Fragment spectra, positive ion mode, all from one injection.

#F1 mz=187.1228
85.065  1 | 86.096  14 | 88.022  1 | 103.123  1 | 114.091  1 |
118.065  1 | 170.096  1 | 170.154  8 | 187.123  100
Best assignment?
Ion formula probably C12H15N2+. Retention time: 56 s.

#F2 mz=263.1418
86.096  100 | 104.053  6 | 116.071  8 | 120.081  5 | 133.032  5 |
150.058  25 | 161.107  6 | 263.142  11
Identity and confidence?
Ion C11H23N2O3S+, likely [M+H]+ of C11H22N2O3S; structure open. Retention time: 119 s.
Ranked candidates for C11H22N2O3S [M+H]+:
- Leu-met, CSCCC(NC(=O)C(N)CC(C)C)C(=O)O 0.17
- H-Ile-Met-OH, CCC(C)C(N)C(=O)NC(CCSC)C(=O)O 0.07
- none of these 0.76

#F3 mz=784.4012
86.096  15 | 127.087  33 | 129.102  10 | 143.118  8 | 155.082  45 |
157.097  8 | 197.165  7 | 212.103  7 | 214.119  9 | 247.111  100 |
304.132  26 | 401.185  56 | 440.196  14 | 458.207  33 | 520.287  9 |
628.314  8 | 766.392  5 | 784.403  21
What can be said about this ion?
Low-mass fragments fit 155.082 C7H11N2O2+, 127.087 C6H11N2O+, 86.096 C5H12N+. No formula scored well. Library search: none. Retention time: 139 s.

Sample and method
Organism or sample type: Homo sapiens
Instrument: Q Exactive
Method: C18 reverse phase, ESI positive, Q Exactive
Clinical group: no disease reported
Extract: methanol-water (1:1)
Material: tooth powder
Data set: phase2 1000 teeth
Accession: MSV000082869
